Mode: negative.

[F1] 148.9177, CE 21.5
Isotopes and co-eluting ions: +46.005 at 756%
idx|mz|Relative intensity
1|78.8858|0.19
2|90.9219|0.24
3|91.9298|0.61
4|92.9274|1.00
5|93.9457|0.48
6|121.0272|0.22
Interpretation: Likely inorganic or metal-containing ion. Confidence 0.80. Observed at 114 s.

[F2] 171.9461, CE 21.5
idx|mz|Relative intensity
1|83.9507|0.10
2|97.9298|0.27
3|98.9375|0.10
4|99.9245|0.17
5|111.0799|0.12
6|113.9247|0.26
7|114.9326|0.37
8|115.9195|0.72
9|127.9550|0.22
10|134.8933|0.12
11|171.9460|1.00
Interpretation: Likely inorganic or metal-containing ion. Confidence 0.80. Observed at 115 s.

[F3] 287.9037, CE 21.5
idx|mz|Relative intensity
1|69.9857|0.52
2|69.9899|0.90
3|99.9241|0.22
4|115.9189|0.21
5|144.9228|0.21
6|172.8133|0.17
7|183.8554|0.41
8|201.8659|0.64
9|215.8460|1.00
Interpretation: Likely inorganic or metal-containing ion. Confidence 0.80. Observed at 115 s.

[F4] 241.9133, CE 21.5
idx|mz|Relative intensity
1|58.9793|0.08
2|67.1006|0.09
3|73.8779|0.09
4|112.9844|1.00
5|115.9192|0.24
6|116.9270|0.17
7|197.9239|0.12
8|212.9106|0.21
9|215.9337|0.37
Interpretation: Likely inorganic or metal-containing ion. Confidence 0.80. Observed at 115 s.

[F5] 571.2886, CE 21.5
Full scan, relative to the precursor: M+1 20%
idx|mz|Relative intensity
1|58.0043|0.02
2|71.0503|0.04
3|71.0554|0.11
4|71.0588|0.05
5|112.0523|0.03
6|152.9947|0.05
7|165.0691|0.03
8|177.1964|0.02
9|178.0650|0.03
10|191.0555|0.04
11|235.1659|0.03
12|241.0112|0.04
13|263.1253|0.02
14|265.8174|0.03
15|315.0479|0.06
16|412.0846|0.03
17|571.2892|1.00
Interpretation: Best ion formula, uncertain: C25H48O12P-. This scan alone may not settle the call. Observed at 115 s.

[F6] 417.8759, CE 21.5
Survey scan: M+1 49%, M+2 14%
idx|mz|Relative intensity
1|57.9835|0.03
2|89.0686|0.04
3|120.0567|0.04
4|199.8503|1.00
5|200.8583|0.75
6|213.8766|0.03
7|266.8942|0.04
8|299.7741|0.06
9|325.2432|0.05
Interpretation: Likely inorganic or metal-containing ion. Confidence 0.80. Observed at 115 s.

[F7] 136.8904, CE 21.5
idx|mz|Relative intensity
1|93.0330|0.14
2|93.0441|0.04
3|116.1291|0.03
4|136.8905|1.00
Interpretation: Likely inorganic or metal-containing ion. This scan alone may not settle the call. Confidence 0.78. Observed at 116 s.

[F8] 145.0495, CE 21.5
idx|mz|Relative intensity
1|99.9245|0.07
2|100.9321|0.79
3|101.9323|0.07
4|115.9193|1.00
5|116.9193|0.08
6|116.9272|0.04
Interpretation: Likely inorganic or metal-containing ion. Confidence 0.80. The spectrum may be mixed. Observed at 116 s.

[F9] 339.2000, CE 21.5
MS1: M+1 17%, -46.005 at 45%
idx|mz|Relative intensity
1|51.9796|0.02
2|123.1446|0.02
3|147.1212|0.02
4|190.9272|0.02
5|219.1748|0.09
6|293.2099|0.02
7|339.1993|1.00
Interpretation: Composition C19H31O3S-; not identified further. This scan alone may not settle the call. Confidence 0.95. Observed at 116 s.
Peaks:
  339.1993 C19H31O3S- precursor
  219.1748 C15H23O- (C4H8O2S lost)
  147.1212 C8H19S- (C11H12O3 lost)

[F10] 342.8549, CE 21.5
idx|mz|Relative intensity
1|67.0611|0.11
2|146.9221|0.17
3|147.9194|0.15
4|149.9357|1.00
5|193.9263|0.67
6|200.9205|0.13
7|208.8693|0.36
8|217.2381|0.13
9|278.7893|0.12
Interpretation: Likely inorganic or metal-containing ion. This scan alone may not settle the call. Confidence 0.78. Observed at 116 s.

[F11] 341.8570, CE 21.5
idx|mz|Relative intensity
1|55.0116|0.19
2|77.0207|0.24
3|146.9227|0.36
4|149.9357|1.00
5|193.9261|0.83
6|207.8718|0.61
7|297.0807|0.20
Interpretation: Likely inorganic or metal-containing ion. Confidence 0.80. Observed at 116 s.

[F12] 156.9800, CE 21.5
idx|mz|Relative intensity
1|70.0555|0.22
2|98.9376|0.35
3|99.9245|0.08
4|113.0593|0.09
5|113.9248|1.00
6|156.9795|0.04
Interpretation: Likely inorganic or metal-containing ion. Confidence 0.80. Observed at 117 s.

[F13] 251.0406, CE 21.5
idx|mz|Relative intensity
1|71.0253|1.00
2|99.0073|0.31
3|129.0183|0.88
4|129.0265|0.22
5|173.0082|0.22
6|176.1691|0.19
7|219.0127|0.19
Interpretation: Best ion formula, uncertain: C8H11O9-. This scan alone may not settle the call. Observed at 117 s.

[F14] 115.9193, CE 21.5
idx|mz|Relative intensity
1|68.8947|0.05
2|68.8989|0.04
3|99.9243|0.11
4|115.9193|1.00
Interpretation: Likely inorganic or metal-containing ion. This scan alone may not settle the call. Confidence 0.78. Observed at 118 s.

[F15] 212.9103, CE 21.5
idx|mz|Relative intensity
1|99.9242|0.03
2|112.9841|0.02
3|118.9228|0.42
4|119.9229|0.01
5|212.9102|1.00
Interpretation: Likely inorganic or metal-containing ion. Confidence 0.80. Observed at 118 s.

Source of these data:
Organism or sample type: Solanum lycopersicum
MS platform: Thermo Q Exactive Plus Orbitrap
Treatment: control (no waterlogging)
Method: C30 reversed phase, negative mode
Extract: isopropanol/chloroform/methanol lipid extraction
Material: roots
Strain: Moneymaker
This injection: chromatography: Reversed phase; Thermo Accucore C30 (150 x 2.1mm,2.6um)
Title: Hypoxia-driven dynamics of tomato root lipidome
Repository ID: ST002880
